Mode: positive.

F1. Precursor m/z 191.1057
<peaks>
> {81.0695, 8} C6H9+
> {93.0732, 8}
> {131.0843, 26} C10H11+ (C2H4O2 lost)
> {132.0439, 7}
> {133.0633, 7} C9H9O+ (C3H6O lost)
> {135.1133, 17}
> {139.0734, 9} C8H11O2+ (C4H4 lost)
> {140.0878, 14}
> {140.9823, 9}
> {145.1014, 30} C11H13+ (CH2O2 lost)
> {146.0619, 10}
> {149.0927, 20}
> {158.0110, 9}
> {162.0455, 8}
> {163.1112, 63} C11H15O+ (CO lost)
> {170.0500, 8}
> {172.0647, 7}
> {191.1049, 100} C12H15O2+ precursor
</peaks>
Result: C12H15O2+; most likely C12H14O2 as [M+H]+. No structure assigned. Estimated probability 0.88. RT 2.8 min.
Chance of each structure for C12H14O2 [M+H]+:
- Ligustilide, CCCC=C1OC(=O)C2=C1CCC=C2: 19%
- 8-methyltricyclo[6.2.1.01,5]undec-9-ene-7,11-dione, CC12C=CC3(CCCC3CC1=O)C2=O: 14%
- 3-butan-2-ylidene-4,5-dihydro-2-benzofuran-1-one, CCC(C)=C1OC(=O)C2=C1CCC=C2: 10%
- not listed: 57%

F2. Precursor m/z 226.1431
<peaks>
> {84.0571, 8}
> {109.1023, 25}
> {110.1063, 11}
> {121.1009, 21} C9H13+
> {123.1181, 28}
> {151.1100, 9} C10H15O+ (C2H5NO2 lost)
> {158.0803, 15} C7H12NO3+ (C5H8 lost)
> {161.0899, 6}
> {164.1171, 7}
> {167.0694, 27} C9H11O3+ (C3H9N lost)
> {167.1013, 8}
> {170.0813, 35} C8H12NO3+ (C4H8 lost)
> {177.0526, 14}
> {180.1126, 8}
> {180.1418, 14}
> {208.1166, 7}
> {209.1146, 22} C12H17O3+ (NH3 lost)
> {226.1448, 100} C12H20NO3+ precursor
</peaks>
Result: Ion formula probably C12H20NO3+. Estimated probability 0.88. RT 2.9 min.

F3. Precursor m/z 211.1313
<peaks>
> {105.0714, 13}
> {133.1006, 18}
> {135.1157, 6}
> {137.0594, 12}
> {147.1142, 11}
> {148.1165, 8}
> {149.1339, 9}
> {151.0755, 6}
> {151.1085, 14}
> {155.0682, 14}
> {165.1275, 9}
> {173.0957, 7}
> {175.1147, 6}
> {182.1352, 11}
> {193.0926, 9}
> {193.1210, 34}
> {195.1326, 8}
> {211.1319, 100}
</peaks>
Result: The ion is C12H19O3+. RT 2.9 min.

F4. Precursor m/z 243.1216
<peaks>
> {119.0851, 14} C9H11+
> {137.0951, 13} C9H13O+
> {147.1152, 10} C11H15+ (CH4O5 lost)
> {156.0809, 12}
> {157.0412, 12}
> {161.0953, 14} C11H13O+ (CH6O4 lost)
> {165.0924, 34}
> {179.1047, 99} C11H15O2+ (CH2O2 + H2O lost)
> {189.0884, 15} C12H13O2+ (3 H2O lost)
> {190.1274, 14}
> {198.1404, 10}
> {200.9698, 12}
> {201.1158, 10}
> {207.0975, 16}
> {224.0646, 12}
> {225.1107, 100} C12H17O4+ (H2O lost)
> {226.8123, 15}
> {241.1016, 12}
</peaks>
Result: C12H19O5+; most likely C12H18O5 as [M+H]+. No structure assigned. Estimated probability 0.78. RT 2.9 min.
Chance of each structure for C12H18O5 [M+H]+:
- O=C(O)CCC12CCCCC1(O)OC(=O)CC2: 21%
- O=C(O)CCC1(CCC(=O)O)CCCCC1=O: 14%
- not listed: 65%

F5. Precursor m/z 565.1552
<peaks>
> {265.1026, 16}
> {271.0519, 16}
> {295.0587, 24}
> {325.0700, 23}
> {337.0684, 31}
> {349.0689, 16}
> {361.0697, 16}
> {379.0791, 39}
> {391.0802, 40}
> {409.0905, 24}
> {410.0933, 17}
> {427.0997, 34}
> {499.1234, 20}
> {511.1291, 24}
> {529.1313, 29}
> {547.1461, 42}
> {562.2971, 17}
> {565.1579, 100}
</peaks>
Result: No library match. Candidate ion formulas, none certain: C27H25N4O10+ (92% of fragment height); C32H25N2O8+ (92% of fragment height). Precursor loses H2O to 547.1461, 2 H2O to 529.1313. RT 2.8 min.

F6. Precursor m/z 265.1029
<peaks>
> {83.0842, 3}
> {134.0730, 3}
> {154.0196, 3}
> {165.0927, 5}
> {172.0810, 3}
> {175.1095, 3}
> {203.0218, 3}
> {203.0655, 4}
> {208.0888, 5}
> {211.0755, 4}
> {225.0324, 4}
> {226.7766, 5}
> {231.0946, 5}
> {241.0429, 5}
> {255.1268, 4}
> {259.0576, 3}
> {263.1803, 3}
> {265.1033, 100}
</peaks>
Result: The ion is C12H18NaO5+. Another ion of the same compound would help confirm this. RT 2.9 min.

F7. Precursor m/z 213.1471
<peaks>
> {107.0479, 11} C7H7O+
> {107.1316, 6}
> {119.0859, 6} C9H11+ (C3H10O3 lost)
> {133.0386, 6}
> {135.1167, 100} C10H15+ (C2H6O3 lost)
> {136.1189, 14}
> {143.9964, 6}
> {149.1345, 17}
> {151.1194, 7}
> {162.0892, 6}
> {175.0551, 6}
> {177.1227, 11}
> {184.1502, 8}
> {194.1383, 6}
> {195.1351, 65} C12H19O2+ (H2O lost)
> {196.1427, 16}
> {197.0660, 6}
> {213.1473, 25} C12H21O3+ precursor
</peaks>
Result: C12H21O3+; most likely C12H20O3 as [M+H]+. No structure assigned. This scan alone may not settle the call. Estimated probability 0.91. RT 2.8 min.
Chance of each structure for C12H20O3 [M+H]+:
- cucurbic acid, CCC=CCC1C(O)CCC1CC(=O)O: 44%
- CCC=CCC1CCC(O)C1CC(=O)O: 4%
- CCCCCC12OC(=O)CC1CCC2O: 3%
- not listed: 49%

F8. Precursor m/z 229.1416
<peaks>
> {79.0499, 12}
> {117.0705, 9} C9H9+
> {123.1171, 13} C9H15+
> {125.0609, 17}
> {133.0990, 26} C10H13+ (C2H8O4 lost)
> {136.0744, 9}
> {151.1107, 22} C10H15O+ (C2H6O3 lost)
> {155.0713, 9}
> {165.1275, 13} C11H17O+ (CH2O2 + H2O lost)
> {175.1081, 9}
> {193.1233, 38}
> {198.1203, 9}
> {205.0922, 9}
> {206.9933, 10}
> {211.1300, 100} C12H19O3+ (H2O lost)
> {213.0775, 10}
> {224.2222, 9}
> {229.1433, 32} C12H21O4+ precursor
</peaks>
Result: Ion formula probably C12H21O4+. Estimated probability 0.70. RT 2.9 min.

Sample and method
Organism or sample type: Mus musculus
Mass spectrometer: maXis
Strain: C57Bl/6
Treatment: normal chow diet
Antibiotics: none
Method: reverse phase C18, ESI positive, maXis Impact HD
Genotype: Iga knockout
Health: no IgA
Time: 2 months
Extract: ethanol-water (9:1)
Material: feces
Data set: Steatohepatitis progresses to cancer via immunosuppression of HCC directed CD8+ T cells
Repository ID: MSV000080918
